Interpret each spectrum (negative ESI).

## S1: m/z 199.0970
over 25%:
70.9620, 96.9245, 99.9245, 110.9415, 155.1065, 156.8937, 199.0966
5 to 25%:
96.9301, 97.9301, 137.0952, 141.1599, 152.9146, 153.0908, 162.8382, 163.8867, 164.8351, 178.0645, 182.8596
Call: Precursor loses CO2 to 155.1065. Formula: undetermined. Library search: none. The spectrum may be mixed. Elutes at 204 s. Energy setting: 21.5.

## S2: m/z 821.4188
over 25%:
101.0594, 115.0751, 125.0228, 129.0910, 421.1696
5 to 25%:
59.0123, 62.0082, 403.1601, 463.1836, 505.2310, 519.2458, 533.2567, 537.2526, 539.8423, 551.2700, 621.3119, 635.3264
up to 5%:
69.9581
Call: Best ion formula, uncertain: C39H65O18-. Elutes at 207 s. Energy setting: 21.5.

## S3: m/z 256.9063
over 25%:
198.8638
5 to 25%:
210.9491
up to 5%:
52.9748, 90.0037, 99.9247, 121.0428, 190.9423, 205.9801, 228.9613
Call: Reads as inorganic or metal-containing ion. This scan alone may not settle the call. Elutes at 202 s. Energy setting: 21.5.

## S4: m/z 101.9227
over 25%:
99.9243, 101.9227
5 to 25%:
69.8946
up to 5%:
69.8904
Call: Reads as inorganic or metal-containing ion. This scan alone may not settle the call. The spectrum may be mixed. Elutes at 205 s. Energy setting: 21.5.

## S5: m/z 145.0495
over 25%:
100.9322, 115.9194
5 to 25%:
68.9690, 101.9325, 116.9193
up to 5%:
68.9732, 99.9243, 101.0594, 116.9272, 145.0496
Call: Reads as inorganic or metal-containing ion. The spectrum may be mixed. Elutes at 205 s. Energy setting: 21.5.

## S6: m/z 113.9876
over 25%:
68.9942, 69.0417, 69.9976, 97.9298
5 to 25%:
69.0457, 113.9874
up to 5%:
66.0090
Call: Precursor loses CO2 to 69.9976. Formula: undetermined. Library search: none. The spectrum may be mixed. Elutes at 203 s. Energy setting: 21.5.

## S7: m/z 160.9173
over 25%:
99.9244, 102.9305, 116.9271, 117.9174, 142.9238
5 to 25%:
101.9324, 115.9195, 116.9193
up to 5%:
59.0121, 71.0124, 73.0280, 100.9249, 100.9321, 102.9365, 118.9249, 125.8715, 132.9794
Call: Reads as inorganic or metal-containing ion. The spectrum may be mixed. Elutes at 209 s. Energy setting: 21.5.

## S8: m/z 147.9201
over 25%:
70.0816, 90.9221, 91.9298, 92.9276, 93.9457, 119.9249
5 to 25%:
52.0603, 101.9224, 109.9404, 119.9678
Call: Reads as inorganic or metal-containing ion. Elutes at 204 s. Energy setting: 21.5.

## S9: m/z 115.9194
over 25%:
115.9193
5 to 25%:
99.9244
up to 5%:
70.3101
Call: Reads as inorganic or metal-containing ion. This scan alone may not settle the call. Elutes at 200 s. Energy setting: 21.5.

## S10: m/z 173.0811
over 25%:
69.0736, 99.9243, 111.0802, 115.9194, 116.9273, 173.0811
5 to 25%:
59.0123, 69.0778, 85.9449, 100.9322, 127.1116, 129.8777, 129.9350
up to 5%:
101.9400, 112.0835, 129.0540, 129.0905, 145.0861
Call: Reads as inorganic or metal-containing ion. Elutes at 205 s. Energy setting: 21.5.

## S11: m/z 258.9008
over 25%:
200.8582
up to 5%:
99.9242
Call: Reads as inorganic or metal-containing ion. This scan alone may not settle the call. Elutes at 206 s. Energy setting: 21.5.

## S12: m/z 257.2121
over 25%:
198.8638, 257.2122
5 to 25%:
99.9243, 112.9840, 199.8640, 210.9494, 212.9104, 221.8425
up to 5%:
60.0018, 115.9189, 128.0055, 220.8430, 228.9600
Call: Reads as inorganic or metal-containing ion. The spectrum may be mixed. Elutes at 199 s. Energy setting: 21.5.

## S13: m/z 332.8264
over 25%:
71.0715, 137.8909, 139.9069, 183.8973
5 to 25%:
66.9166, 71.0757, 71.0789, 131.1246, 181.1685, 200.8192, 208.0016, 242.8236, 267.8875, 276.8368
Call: Reads as inorganic or metal-containing ion. Elutes at 204 s. Energy setting: 21.5.

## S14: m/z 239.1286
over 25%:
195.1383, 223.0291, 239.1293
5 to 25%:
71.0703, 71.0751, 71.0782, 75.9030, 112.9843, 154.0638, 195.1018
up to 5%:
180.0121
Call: Likely formula C13H20O4 ([M-H]-, ion C13H19O4-). This scan alone may not settle the call. Elutes at 208 s. Energy setting: 21.5.
Fragment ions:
195.1018 C11H15O3- (loss of C2H4O)
195.1383 C12H19O2- (loss of CO2)
239.1293 C13H19O4- precursor
Ranked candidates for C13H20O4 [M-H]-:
CC(C)CC(=O)C1=C(O)C(CC(C)C)OC1=O: 0.06
CC(C)(C)C(=O)C1(O)OC(=O)C=C1C(C)(C)C (in silico): 0.05
none of these: 0.89

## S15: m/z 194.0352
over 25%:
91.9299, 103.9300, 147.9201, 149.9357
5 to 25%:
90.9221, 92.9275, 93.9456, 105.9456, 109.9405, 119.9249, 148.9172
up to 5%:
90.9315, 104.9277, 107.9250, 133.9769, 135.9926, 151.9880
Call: Reads as inorganic or metal-containing ion. The spectrum may be mixed. Elutes at 203 s. Energy setting: 21.5.

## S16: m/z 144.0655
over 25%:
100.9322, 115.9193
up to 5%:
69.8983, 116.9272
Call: Reads as inorganic or metal-containing ion. Elutes at 199 s. Energy setting: 21.5.

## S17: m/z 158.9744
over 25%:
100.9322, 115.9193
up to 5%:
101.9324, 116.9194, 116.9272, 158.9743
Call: Reads as inorganic or metal-containing ion. Elutes at 202 s. Energy setting: 21.5.

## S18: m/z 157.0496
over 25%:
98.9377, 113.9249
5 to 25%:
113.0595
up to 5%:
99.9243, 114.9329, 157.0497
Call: Reads as inorganic or metal-containing ion. The spectrum may be mixed. Elutes at 204 s. Energy setting: 21.5.

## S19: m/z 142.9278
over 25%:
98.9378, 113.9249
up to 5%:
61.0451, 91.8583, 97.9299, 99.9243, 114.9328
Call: Reads as inorganic or metal-containing ion. Elutes at 202 s. Energy setting: 21.5.

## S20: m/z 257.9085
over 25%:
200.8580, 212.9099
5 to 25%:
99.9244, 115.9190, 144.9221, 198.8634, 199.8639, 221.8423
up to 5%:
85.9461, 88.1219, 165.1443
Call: Reads as inorganic or metal-containing ion. The spectrum may be mixed. Elutes at 206 s. Energy setting: 21.5.

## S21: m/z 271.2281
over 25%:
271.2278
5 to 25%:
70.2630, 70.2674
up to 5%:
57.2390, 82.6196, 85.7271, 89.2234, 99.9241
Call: Best ion formula, uncertain: C16H31O3-. This scan alone may not settle the call. Elutes at 206 s. Energy setting: 21.5.

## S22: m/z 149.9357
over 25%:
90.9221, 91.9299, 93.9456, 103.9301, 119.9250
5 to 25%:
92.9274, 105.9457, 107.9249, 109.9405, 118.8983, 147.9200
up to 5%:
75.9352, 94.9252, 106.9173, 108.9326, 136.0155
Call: Reads as inorganic or metal-containing ion. Elutes at 200 s. Energy setting: 21.5.

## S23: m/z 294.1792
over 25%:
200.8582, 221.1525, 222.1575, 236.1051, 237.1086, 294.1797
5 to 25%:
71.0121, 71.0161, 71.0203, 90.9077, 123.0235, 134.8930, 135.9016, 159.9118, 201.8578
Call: Ion formula C17H25O4-; adduct and structure open. The selected precursor is its M+1 isotope peak. Elutes at 201 s. Energy setting: 21.5.

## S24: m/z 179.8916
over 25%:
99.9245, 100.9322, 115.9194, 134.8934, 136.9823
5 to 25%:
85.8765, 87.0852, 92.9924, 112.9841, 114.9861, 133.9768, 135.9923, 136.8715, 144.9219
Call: Reads as inorganic or metal-containing ion. Elutes at 201 s. Energy setting: 21.5.

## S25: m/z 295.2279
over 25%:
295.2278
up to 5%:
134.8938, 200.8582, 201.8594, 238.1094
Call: Reads as inorganic or metal-containing ion. Elutes at 204 s. Energy setting: 21.5.

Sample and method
Sample origin: Solanum lycopersicum
Mass spectrometer: Thermo Q Exactive Plus Orbitrap
Method: C30 reversed phase, negative mode
Extract: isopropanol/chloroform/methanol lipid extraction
Material: roots
Strain: Moneymaker
Treatment: control (no waterlogging)
Sample: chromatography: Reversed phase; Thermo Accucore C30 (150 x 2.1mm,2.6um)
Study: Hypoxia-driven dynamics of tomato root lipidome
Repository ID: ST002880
